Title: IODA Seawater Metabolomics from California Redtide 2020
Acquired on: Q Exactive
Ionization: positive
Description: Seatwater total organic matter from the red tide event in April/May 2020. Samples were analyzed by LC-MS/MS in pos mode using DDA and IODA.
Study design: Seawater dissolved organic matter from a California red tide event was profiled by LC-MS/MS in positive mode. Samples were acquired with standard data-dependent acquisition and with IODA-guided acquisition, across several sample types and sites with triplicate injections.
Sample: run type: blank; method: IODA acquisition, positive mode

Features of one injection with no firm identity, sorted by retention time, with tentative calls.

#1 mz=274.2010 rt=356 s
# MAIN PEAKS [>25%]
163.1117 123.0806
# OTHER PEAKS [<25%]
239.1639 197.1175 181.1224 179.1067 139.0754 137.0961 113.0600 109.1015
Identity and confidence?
Likely formula C14H24O4 ([M+NH4]+, ion C14H28NO4+).
Peak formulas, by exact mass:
109.1015 C8H13+
113.0600 C6H9O2+
163.1117 C11H15O+
179.1067 C11H15O2+ (loss of C3H13NO2)
181.1224 C11H17O2+ (loss of C3H11NO2)
197.1175 C11H17O3+ (loss of C3H11NO)
239.1639 C14H23O3+ (loss of H2O + NH3)

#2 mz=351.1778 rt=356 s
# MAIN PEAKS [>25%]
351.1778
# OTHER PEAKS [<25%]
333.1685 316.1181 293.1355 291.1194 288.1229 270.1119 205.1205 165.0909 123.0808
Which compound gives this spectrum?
Likely formula C17H28O6 ([M+Na]+, ion C17H28NaO6+).
Peak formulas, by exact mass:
165.0909 C10H13O2+
205.1205 C11H18NaO2+
293.1355 C14H22NaO5+ (loss of C3H6O)
333.1685 C17H26NaO5+ (loss of H2O)
351.1778 C17H28NaO6+ (precursor)

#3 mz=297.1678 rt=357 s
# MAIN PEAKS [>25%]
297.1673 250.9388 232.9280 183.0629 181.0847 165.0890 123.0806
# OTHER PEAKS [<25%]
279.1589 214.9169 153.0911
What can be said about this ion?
Losses from the precursor: H2O to 279.1589.

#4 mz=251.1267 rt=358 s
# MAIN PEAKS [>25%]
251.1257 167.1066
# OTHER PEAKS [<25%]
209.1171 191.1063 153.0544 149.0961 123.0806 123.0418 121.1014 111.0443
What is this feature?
Likely formula C12H20O4 ([M+Na]+, ion C12H20NaO4+).
Peak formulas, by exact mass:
111.0443 C6H7O2+
123.0418 C5H8NaO2+
149.0961 C10H13O+
153.0544 C8H9O3+ (loss of C4H11NaO)
167.1066 C10H15O2+ (loss of C2H5NaO2)
191.1063 C12H15O2+ (loss of H5NaO2)
209.1171 C12H17O3+ (loss of H3NaO)
251.1257 C12H20NaO4+ (precursor)

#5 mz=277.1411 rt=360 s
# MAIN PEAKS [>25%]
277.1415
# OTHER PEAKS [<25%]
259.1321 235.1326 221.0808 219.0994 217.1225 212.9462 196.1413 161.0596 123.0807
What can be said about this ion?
Best ion formula, uncertain: C14H22NaO4+.
Peak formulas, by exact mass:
217.1225 C14H17O2+ (loss of H5NaO2)
219.0994 C11H16NaO3+ (loss of C3H6O)
235.1326 C14H19O3+ (loss of H3NaO)
259.1321 C14H20NaO3+ (loss of H2O)
277.1415 C14H22NaO4+ (precursor)

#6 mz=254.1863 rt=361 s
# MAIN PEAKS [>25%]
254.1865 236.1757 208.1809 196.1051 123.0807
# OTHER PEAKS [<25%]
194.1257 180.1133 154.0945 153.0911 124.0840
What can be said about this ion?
Likely formula C13H23N3O2 ([M+H]+, ion C13H24N3O2+).
Peak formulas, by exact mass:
153.0911 C9H13O2+
180.1133 C9H14N3O+ (loss of C4H10O)
208.1809 C12H22N3+ (loss of CH2O2)
236.1757 C13H22N3O+ (loss of H2O)
254.1865 C13H24N3O2+ (precursor)

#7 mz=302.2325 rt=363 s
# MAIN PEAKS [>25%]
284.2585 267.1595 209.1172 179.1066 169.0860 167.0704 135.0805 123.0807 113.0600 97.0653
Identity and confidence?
Best ion formula, uncertain: C16H32NO4+.
Peak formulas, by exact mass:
97.0653 C6H9O+
113.0600 C6H9O2+
135.0805 C9H11O+

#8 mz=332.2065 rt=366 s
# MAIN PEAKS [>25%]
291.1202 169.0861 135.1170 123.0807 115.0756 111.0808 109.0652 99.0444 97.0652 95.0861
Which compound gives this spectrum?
Likely formula C16H26O6 ([M+NH4]+, ion C16H30NO6+).
Peak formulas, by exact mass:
95.0861 C7H11+
97.0652 C6H9O+
99.0444 C5H7O2+
109.0652 C7H9O+
111.0808 C7H11O+
115.0756 C6H11O2+
135.1170 C10H15+
169.0861 C9H13O3+

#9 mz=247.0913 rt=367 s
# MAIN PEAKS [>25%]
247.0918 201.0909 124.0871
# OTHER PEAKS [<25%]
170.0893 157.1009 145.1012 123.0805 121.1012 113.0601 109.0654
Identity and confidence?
By mass alone: 157.1009 C12H13+, 145.1012 C11H13+, 124.0871 C6H10N3+, 113.0601 C6H9O2+, 109.0654 C7H9O+.

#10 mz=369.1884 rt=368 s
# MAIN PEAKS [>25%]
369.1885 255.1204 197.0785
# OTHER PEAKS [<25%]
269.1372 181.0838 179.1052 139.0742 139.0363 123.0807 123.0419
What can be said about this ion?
Likely formula C17H30O7 ([M+Na]+, ion C17H30NaO7+).
Peak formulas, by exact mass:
123.0419 C5H8NaO2+
139.0363 C5H8NaO3+
179.1052 C9H16NaO2+
181.0838 C8H14NaO3+
197.0785 C8H14NaO4+
255.1204 C11H20NaO5+
269.1372 C12H22NaO5+
369.1885 C17H30NaO7+ (precursor)

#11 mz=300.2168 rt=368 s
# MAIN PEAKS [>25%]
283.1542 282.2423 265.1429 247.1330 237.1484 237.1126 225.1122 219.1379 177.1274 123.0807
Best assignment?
Best ion formula, uncertain: C16H30NO4+. A better scan would help confirm this.
Peak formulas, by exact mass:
219.1379 C14H19O2+ (loss of C2H11NO2)
237.1484 C14H21O3+ (loss of C2H9NO)

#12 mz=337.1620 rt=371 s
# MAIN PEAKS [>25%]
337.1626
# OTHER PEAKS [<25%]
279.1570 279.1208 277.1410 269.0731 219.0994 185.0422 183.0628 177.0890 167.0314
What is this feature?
Likely formula C16H26O6 ([M+Na]+, ion C16H26NaO6+).
Peak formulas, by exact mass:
167.0314 C6H8NaO4+
177.0890 C9H14NaO2+
183.0628 C7H12NaO4+
185.0422 C6H10NaO5+
219.0994 C11H16NaO3+
277.1410 C14H22NaO4+ (loss of C2H4O2)
279.1208 C13H20NaO5+ (loss of C3H6O)
279.1570 C14H24NaO4+ (loss of C2H2O2)
337.1626 C16H26NaO6+ (precursor)

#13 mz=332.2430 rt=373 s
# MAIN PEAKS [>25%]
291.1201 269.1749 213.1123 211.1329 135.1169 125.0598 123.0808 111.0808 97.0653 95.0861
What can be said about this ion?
Best ion formula, uncertain: C17H34NO5+.
Peak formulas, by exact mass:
95.0861 C7H11+
97.0653 C6H9O+
111.0808 C7H11O+
125.0598 C7H9O2+
135.1169 C10H15+
269.1749 C15H25O4+ (loss of C2H9NO)

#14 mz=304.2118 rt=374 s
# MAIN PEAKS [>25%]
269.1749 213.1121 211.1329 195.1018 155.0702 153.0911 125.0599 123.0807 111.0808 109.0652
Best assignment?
Likely formula C15H26O5 ([M+NH4]+, ion C15H30NO5+).
Peak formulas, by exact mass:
109.0652 C7H9O+
111.0808 C7H11O+
125.0599 C7H9O2+
153.0911 C9H13O2+
155.0702 C8H11O3+
211.1329 C12H19O3+ (loss of C3H11NO2)
269.1749 C15H25O4+ (loss of H2O + NH3)

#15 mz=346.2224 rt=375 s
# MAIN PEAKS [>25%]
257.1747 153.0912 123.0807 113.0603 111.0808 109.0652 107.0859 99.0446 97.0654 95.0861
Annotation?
Best ion formula, uncertain: C17H32NO6+.
Peak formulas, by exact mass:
95.0861 C7H11+
97.0654 C6H9O+
99.0446 C5H7O2+
107.0859 C8H11+
109.0652 C7H9O+
111.0808 C7H11O+
113.0603 C6H9O2+
153.0912 C9H13O2+
257.1747 C14H25O4+ (loss of C3H7NO2)

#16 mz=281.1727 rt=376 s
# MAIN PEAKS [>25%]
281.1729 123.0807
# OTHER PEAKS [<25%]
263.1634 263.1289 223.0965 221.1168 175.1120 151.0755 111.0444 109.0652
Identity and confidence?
Best ion formula, uncertain: C14H26NaO4+. Another ion of the same compound would help confirm this.
Peak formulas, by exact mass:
109.0652 C7H9O+
111.0444 C6H7O2+
151.0755 C9H11O2+
175.1120 C12H15O+
263.1634 C14H24NaO3+ (loss of H2O)
281.1729 C14H26NaO4+ (precursor)

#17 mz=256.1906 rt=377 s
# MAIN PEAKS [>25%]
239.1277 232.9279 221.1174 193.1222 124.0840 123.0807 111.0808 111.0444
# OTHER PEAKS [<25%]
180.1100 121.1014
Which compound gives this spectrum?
Likely formula C14H22O3 ([M+NH4]+, ion C14H26NO3+).
Peak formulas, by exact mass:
111.0444 C6H7O2+
111.0808 C7H11O+
193.1222 C12H17O2+ (loss of C2H9NO)

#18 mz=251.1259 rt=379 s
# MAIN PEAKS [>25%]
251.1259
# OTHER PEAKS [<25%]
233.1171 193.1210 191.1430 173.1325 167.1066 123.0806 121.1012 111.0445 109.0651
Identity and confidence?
Losses from the precursor: H2O to 233.1171. By mass alone: 173.1325 C13H17+, 111.0445 C6H7O2+, 109.0651 C7H9O+. Tentative formulas, best first: C12H20NaO4+ 0.09.

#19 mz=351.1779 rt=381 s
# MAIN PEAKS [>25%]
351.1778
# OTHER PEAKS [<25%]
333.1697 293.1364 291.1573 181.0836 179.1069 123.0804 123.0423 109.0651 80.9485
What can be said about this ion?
Best ion formula, uncertain: C17H28NaO6+.
Peak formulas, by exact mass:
109.0651 C7H9O+
123.0423 C5H8NaO2+
179.1069 C11H15O2+
181.0836 C8H14NaO3+
291.1573 C15H24NaO4+ (loss of C2H4O2)
293.1364 C14H22NaO5+ (loss of C3H6O)
351.1778 C17H28NaO6+ (precursor)

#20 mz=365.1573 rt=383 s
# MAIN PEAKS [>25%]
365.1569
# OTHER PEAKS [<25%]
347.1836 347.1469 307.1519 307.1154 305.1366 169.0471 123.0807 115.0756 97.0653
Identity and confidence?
Likely formula C17H26O7 ([M+Na]+, ion C17H26NaO7+).
Peak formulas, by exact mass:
97.0653 C6H9O+
115.0756 C6H11O2+
169.0471 C6H10NaO4+
305.1366 C15H22NaO5+ (loss of C2H4O2)
307.1154 C14H20NaO6+ (loss of C3H6O)
307.1519 C15H24NaO5+ (loss of C2H2O2)
347.1469 C17H24NaO6+ (loss of H2O)
365.1569 C17H26NaO7+ (precursor)

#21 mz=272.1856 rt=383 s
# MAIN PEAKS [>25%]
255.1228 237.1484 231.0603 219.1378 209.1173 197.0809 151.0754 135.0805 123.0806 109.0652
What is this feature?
Likely formula C14H22O4 ([M+NH4]+, ion C14H26NO4+).
Peak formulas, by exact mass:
109.0652 C7H9O+
135.0805 C9H11O+
209.1173 C12H17O3+ (loss of C2H9NO)
219.1378 C14H19O2+ (loss of 2 H2O + NH3)
237.1484 C14H21O3+ (loss of H2O + NH3)

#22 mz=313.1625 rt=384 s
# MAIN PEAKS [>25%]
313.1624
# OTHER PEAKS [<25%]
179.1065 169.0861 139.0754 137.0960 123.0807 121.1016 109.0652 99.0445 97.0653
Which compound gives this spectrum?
Best ion formula, uncertain: C14H26NaO6+. This spectrum alone may not be enough to confirm it.
Peak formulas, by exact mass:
97.0653 C6H9O+
99.0445 C5H7O2+
109.0652 C7H9O+
169.0861 C9H13O3+
179.1065 C11H15O2+
313.1624 C14H26NaO6+ (precursor)

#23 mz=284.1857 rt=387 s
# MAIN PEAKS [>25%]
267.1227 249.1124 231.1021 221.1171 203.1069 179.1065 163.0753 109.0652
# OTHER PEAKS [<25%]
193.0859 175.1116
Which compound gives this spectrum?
Likely formula C15H22O4 ([M+NH4]+, ion C15H26NO4+).
Peak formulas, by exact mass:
109.0652 C7H9O+
175.1116 C12H15O+
179.1065 C11H15O2+
203.1069 C13H15O2+ (loss of C2H11NO2)
221.1171 C13H17O3+ (loss of C2H9NO)

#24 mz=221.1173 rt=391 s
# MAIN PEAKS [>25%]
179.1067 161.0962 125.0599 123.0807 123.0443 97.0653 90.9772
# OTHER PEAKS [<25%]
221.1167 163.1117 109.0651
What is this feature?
Likely formula C13H16O3 ([M+H]+, ion C13H17O3+).
Ranked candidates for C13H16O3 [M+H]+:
2-(2,5-dimethylfuran-3-carbonyl)cyclohexan-1-one, Cc1cc(C(=O)C2CCCCC2=O)c(C)o1, p=0.17
not listed, p=0.83
Peak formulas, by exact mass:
97.0653 C6H9O+
109.0651 C7H9O+
123.0443 C7H7O2+ (loss of C6H10O)
125.0599 C7H9O2+ (loss of C6H8O)
161.0962 C11H13O+ (loss of C2H4O2)
163.1117 C11H15O+ (loss of C2H2O2)
179.1067 C11H15O2+ (loss of C2H2O)
221.1167 C13H17O3+ (precursor)

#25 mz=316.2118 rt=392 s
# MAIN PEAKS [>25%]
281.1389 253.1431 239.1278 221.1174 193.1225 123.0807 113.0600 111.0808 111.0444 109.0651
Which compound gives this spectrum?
Likely formula C16H26O5 ([M+NH4]+, ion C16H30NO5+).
Peak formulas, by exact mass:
109.0651 C7H9O+
111.0444 C6H7O2+
111.0808 C7H11O+
113.0600 C6H9O2+
221.1174 C13H17O3+ (loss of C3H13NO2)
239.1278 C13H19O4+ (loss of C3H11NO)
253.1431 C14H21O4+ (loss of C2H9NO)

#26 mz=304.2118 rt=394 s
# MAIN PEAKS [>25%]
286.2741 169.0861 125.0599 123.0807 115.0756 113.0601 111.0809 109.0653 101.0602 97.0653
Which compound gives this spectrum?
Best ion formula, uncertain: C15H30NO5+. Another ion of the same compound would help confirm this.
Peak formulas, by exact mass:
97.0653 C6H9O+
101.0602 C5H9O2+
109.0653 C7H9O+
111.0809 C7H11O+
113.0601 C6H9O2+
115.0756 C6H11O2+
125.0599 C7H9O2+

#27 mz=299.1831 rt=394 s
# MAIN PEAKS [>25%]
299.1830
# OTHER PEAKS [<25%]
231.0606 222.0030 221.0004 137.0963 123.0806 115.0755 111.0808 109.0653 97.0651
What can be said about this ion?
By mass alone: 115.0755 C6H11O2+, 97.0651 C6H9O+.

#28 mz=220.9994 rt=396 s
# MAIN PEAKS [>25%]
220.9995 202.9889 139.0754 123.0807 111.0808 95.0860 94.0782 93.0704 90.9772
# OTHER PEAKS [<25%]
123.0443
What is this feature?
Best ion formula, uncertain: C8H14BrS+.

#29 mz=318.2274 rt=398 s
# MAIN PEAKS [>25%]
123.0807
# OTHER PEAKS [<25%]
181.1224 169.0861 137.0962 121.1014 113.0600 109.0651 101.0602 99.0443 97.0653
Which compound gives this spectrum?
Likely formula C16H28O5 ([M+NH4]+, ion C16H32NO5+).
Peak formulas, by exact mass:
97.0653 C6H9O+
99.0443 C5H7O2+
101.0602 C5H9O2+
109.0651 C7H9O+
113.0600 C6H9O2+
169.0861 C9H13O3+

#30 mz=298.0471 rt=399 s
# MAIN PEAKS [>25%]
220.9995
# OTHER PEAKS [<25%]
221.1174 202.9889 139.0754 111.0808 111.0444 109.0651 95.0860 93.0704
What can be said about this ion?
By mass alone: 111.0808 C7H11O+, 111.0444 C6H7O2+, 109.0651 C7H9O+, 95.0860 C7H11+, 93.0704 C7H9+.
